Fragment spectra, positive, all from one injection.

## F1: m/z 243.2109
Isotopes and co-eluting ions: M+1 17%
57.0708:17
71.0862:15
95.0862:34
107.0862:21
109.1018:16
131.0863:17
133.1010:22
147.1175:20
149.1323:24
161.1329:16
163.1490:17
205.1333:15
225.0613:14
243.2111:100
Best ion formula, uncertain: C18H27+. Estimated probability 0.82. Retention 59.8 min. Energy setting: 30.
Peak formulas, by exact mass: 243.2111 precursor; 163.1490 C12H19+ loss of C6H8; 161.1329 C12H17+ loss of C6H10; 149.1323 C11H17+ loss of C7H10; 147.1175 C11H15+ loss of C7H12; 133.1010 C10H13+; 131.0863 C10H11+; 109.1018 C8H13+; 107.0862 C8H11+; 95.0862 C7H11+; 71.0862 C5H11+; 57.0708 C4H9+

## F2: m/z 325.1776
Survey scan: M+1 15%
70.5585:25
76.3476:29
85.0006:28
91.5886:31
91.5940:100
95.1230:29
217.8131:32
The ion is C16H30KO4+. This ion alone may not settle the call. Some main peaks are unassigned, so the spectrum may be mixed. Retention 59.3 min. Energy setting: 30.

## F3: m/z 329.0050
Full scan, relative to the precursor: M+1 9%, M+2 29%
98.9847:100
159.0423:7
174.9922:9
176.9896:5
Tentative formulas, best first: C6H11N4O8P2+, score 0.82. Top candidate: [M+H]+ of C6H10N4O8P2. Assuming C6H11N4O8P2+: peaks explained: 174.9922 C2H9O5P2+, 98.9847 H4O4P+. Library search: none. Retention 56.8 min. Energy setting: 30.

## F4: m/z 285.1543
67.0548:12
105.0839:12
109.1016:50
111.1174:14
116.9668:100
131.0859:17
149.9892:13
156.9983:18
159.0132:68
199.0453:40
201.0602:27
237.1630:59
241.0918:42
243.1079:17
No confident formula. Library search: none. The spectrum may be mixed. Retention 58.8 min. Energy setting: 30.

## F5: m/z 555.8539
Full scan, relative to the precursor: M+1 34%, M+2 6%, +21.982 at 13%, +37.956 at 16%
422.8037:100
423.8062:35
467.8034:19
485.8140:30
Reads as inorganic or metal-containing ion. Estimated probability 0.80. Retention 54.4 min. Energy setting: 30.

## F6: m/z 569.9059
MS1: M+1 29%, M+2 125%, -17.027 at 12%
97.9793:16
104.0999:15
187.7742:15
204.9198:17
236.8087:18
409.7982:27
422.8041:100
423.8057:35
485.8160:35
Reads as inorganic or metal-containing ion. Estimated probability 0.65. Retention 54.8 min. Energy setting: 30.

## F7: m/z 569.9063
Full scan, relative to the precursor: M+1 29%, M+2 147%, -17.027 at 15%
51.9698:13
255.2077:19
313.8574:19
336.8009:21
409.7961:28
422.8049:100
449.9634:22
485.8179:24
Reads as inorganic or metal-containing ion. Estimated probability 0.65. Retention 54.4 min. Energy setting: 30.

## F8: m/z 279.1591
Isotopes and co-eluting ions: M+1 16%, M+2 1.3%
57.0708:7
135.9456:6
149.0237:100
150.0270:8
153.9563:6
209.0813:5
Likely formula C16H22O4 ([M+H]+, ion C16H23O4+). This scan alone may not settle the call. Estimated probability 0.93. Retention 56.3 min. Energy setting: 30.
Peak formulas, by exact mass: 209.0813 C11H13O4+ loss of C5H10; 149.0237 C8H5O3+; 57.0708 C4H9+
Candidates for C16H22O4 [M+H]+, with the chance of each: Dibutyl phthalate, CCCCOC(=O)c1ccccc1C(=O)OCCCC: 30%; Diisobutyl phthalate, CC(C)COC(=O)c1ccccc1C(=O)OCC(C)C: 8%; something else: 62%

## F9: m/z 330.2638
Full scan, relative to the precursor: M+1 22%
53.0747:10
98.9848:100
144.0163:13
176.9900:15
Best ion formula, uncertain: C18H36NO4+. Some main peaks are unassigned, so the spectrum may be mixed. Retention 59.6 min. Energy setting: 30.

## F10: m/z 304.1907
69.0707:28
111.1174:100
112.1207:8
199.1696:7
Tentative formulas, best first: C18H26NO3+, score 0.78. Top candidate: [M+H]+ of C18H25NO3. Assuming C18H26NO3+: fragments: 199.1696 C12H23O2+, 111.1174 C8H15+, 69.0707 C5H9+. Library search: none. The spectrum may be mixed. Retention 55.5 min. Energy setting: 30.

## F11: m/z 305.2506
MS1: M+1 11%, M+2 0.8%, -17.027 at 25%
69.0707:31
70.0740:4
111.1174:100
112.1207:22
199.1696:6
[M+NH4]+ of C16H30O4; best candidate, uncertain: 2,2,4-Trimethyl-1,3-pentadienol diisobutyrate, CC(C)C(=O)OCC(C)(C)C(OC(=O)C(C)C)C(C)C. The selected precursor is its M+1 isotope peak. Estimated probability 0.55. Retention 57.4 min. Energy setting: 30.

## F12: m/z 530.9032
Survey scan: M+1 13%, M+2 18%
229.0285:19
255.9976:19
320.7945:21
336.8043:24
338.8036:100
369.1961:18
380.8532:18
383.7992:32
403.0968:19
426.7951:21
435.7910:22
Reads as inorganic or metal-containing ion. Estimated probability 0.65. Retention 54.9 min. Energy setting: 30.

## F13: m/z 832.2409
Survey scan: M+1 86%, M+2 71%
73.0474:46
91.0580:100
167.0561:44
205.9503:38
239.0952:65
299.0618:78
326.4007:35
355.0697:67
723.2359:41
Reads as siloxane background ion. Estimated probability 0.95. Retention 57.8 min. Energy setting: 30.

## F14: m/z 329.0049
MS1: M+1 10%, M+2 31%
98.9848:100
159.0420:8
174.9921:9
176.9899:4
Tentative formulas, best first: C6H11N4O8P2+, score 0.25. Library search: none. Retention 59.3 min. Energy setting: 30.

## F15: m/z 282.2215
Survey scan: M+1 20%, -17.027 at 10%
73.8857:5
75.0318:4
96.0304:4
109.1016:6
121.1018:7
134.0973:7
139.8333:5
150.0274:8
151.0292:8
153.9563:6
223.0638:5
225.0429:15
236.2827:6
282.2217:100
Reads as siloxane background ion. This scan alone may not settle the call. Estimated probability 0.93. Retention 57.1 min. Energy setting: 30.

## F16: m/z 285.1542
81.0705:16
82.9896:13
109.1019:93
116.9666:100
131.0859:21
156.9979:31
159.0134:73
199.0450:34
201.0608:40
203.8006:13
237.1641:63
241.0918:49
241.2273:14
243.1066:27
No confident formula. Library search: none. The spectrum may be mixed. Retention 55.9 min. Energy setting: 30.

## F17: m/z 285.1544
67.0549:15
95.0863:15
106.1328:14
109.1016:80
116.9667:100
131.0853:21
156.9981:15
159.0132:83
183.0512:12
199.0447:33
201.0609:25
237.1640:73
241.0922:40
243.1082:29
No confident formula. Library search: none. The spectrum may be mixed. Retention 59.4 min. Energy setting: 30.

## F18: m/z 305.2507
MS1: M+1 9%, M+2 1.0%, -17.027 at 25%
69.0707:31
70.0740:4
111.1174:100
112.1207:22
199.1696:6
Best ion formula, uncertain: C16H34NO4+. The selected precursor is its M+1 isotope peak. Estimated probability 0.58. Retention 54.9 min. Energy setting: 30.

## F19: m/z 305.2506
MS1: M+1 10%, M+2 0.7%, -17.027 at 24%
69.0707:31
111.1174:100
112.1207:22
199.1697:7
Best ion formula, uncertain: C16H34NO4+. The selected precursor is its M+1 isotope peak. Estimated probability 0.53. Retention 55.5 min. Energy setting: 30.

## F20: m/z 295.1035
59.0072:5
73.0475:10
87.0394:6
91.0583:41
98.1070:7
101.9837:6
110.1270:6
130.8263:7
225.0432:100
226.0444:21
Reads as siloxane background ion. Estimated probability 0.95. Retention 60.0 min. Energy setting: 30.

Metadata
Species named by the depositors: Reticulitermes speratus
Mass spectrometer: Q Exactive
Sample: isolate: QF_MT548; organism: Reticulitermes speratus; tissue: Queen food
Repository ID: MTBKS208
